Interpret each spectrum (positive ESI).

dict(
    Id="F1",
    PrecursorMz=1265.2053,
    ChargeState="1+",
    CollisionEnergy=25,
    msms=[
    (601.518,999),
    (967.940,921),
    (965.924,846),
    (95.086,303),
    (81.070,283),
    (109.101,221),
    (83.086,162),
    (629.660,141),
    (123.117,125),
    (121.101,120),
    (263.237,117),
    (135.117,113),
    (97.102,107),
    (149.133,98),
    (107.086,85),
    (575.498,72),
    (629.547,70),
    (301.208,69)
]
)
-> By mass alone: 123.117 C9H15+, 109.101 C8H13+, 95.086 C7H11+, 83.086 C6H11+, 81.070 C6H9+. Formula: undetermined. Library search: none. Elutes at 19.0 min.

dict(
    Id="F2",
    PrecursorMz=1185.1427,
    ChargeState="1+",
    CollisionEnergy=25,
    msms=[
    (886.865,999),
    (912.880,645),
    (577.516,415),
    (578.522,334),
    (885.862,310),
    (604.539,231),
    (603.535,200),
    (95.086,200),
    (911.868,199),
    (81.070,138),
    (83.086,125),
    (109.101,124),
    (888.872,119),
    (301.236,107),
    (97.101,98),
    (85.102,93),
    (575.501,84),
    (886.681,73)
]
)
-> Best ion formula, uncertain: C77H150NO6+. Elutes at 18.9 min.

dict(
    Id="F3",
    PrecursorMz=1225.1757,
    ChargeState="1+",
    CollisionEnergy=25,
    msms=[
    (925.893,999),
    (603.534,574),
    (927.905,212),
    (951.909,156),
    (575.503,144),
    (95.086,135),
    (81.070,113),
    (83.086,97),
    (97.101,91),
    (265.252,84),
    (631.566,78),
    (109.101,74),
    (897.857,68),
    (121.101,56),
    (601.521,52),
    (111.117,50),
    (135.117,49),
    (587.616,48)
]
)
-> By mass alone: 109.101 C8H13+, 97.101 C7H13+, 95.086 C7H11+, 83.086 C6H11+, 81.070 C6H9+. Formula: undetermined. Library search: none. Elutes at 18.9 min.

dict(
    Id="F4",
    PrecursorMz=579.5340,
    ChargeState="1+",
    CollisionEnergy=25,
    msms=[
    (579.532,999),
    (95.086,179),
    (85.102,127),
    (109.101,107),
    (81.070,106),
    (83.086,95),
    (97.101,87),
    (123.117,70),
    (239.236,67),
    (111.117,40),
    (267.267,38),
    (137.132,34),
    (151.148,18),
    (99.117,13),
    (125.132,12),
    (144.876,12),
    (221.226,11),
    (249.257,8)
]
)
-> Formula candidates: C37H71O4+ (77% of fragment height). If right, neutral C37H70O4, [M+H]+. If C37H71O4+: peaks explained: 109.101 C8H13+, 95.086 C7H11+, 85.102 C6H13+. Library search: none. Elutes at 18.9 min.

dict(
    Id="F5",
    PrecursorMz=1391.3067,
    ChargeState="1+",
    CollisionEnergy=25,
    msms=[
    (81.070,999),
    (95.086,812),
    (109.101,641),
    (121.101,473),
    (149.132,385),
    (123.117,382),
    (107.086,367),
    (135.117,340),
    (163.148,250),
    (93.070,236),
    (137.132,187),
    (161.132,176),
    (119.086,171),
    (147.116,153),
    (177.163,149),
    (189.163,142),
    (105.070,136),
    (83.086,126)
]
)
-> By mass alone: 149.132 C11H17+, 121.101 C9H13+, 109.101 C8H13+, 95.086 C7H11+, 81.070 C6H9+. Formula: undetermined. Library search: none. Elutes at 18.9 min.

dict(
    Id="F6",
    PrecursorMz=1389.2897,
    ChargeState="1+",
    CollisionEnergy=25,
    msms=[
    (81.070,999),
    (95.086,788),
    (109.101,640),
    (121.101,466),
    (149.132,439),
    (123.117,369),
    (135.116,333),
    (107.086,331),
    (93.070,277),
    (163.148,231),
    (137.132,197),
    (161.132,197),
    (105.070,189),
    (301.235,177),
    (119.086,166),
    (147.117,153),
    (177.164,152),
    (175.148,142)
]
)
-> By mass alone: 123.117 C9H15+, 121.101 C9H13+, 109.101 C8H13+, 95.086 C7H11+, 81.070 C6H9+. Formula: undetermined. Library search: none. Elutes at 18.9 min.

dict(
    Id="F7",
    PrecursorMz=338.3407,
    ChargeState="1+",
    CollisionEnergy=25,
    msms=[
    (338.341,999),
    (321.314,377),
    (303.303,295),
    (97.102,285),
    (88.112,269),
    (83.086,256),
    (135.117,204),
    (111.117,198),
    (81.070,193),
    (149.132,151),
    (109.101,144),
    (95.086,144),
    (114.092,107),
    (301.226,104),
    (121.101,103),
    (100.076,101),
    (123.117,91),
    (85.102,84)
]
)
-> Peaks explained: 135.117 C10H15+, 97.102 C7H13+, 88.112 C5H14N+, 83.086 C6H11+. The ion is C22H44NO+. Likely class: Fatty Acyls. Elutes at 18.9 min.

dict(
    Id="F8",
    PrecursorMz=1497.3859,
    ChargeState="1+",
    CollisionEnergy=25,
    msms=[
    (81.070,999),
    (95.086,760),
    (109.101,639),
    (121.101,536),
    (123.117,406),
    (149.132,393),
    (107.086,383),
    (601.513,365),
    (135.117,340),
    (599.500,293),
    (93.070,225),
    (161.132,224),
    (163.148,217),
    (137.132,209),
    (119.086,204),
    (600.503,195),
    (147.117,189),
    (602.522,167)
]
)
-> By mass alone: 123.117 C9H15+, 121.101 C9H13+, 109.101 C8H13+, 95.086 C7H11+, 81.070 C6H9+. Formula: undetermined. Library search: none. Elutes at 19.0 min.

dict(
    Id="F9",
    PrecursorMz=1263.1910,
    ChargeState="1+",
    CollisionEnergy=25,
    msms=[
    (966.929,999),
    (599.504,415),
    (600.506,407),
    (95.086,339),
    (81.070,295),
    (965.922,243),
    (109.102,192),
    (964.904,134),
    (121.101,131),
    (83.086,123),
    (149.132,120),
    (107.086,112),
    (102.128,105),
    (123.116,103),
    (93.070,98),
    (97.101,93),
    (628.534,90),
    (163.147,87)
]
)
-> By mass alone: 121.101 C9H13+, 109.102 C8H13+, 95.086 C7H11+, 83.086 C6H11+, 81.070 C6H9+. Formula: undetermined. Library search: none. Elutes at 18.9 min.

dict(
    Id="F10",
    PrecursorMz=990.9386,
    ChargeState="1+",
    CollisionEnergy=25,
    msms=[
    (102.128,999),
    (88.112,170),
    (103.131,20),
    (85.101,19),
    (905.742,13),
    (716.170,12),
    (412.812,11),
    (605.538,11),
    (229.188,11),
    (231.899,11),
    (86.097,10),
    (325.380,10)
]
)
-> By mass alone: 102.128 C6H16N+, 88.112 C5H14N+. Formula: undetermined. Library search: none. Elutes at 18.9 min.

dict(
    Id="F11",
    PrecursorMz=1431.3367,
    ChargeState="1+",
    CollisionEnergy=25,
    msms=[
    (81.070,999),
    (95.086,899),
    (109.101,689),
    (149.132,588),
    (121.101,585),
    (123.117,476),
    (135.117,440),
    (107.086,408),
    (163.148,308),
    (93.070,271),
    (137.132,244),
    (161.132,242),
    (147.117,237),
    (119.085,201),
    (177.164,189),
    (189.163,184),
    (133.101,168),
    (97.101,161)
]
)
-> By mass alone: 149.132 C11H17+, 121.101 C9H13+, 109.101 C8H13+, 95.086 C7H11+, 81.070 C6H9+. Formula: undetermined. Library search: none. Elutes at 19.0 min.

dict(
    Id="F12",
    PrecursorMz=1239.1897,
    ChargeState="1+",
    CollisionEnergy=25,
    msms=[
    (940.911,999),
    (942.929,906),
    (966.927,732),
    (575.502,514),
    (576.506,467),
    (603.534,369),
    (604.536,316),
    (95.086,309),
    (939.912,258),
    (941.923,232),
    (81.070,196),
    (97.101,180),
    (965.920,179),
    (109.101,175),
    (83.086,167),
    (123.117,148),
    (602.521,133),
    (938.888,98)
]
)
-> Best ion formula, uncertain: C81H156NO6+. Elutes at 19.0 min.

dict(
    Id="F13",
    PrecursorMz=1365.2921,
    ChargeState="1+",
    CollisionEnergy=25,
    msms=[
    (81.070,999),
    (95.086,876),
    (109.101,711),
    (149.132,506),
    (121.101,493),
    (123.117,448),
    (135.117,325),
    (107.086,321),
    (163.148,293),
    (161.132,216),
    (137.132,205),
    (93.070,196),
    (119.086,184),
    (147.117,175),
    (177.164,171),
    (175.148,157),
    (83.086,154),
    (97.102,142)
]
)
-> By mass alone: 149.132 C11H17+, 121.101 C9H13+, 109.101 C8H13+, 95.086 C7H11+, 81.070 C6H9+. Formula: undetermined. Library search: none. Elutes at 19.0 min.

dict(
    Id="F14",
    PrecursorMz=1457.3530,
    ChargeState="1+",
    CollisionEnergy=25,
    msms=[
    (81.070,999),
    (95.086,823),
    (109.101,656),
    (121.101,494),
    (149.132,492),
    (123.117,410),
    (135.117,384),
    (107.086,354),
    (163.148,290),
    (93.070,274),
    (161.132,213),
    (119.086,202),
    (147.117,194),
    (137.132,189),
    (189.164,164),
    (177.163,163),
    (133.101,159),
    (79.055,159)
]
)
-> By mass alone: 149.132 C11H17+, 121.101 C9H13+, 109.101 C8H13+, 95.086 C7H11+, 81.070 C6H9+. Formula: undetermined. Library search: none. Elutes at 18.9 min.

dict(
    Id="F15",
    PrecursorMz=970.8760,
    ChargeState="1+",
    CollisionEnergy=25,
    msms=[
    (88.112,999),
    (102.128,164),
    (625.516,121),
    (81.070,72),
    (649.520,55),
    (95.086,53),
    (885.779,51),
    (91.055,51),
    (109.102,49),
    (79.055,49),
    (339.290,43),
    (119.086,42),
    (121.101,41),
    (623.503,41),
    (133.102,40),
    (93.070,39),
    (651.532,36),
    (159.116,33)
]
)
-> Best ion formula, uncertain: C60H117NNaO6+. Another ion of the same compound would help confirm this. Elutes at 19.0 min.

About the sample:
Organism or sample type: Mus musculus
Mass spectrometer: Thermo Q Exactive Plus Orbitrap
Sample: material: liver; time: 3 h NAC; treatment: 24 h fasting then N-acetylcysteine; genotype: wild type; method: positive mode, reversed phase C18; chromatography: Reversed phase; ACQUITY UPLC CSH C18 (100 x 2.1mm,1.7um)
Title: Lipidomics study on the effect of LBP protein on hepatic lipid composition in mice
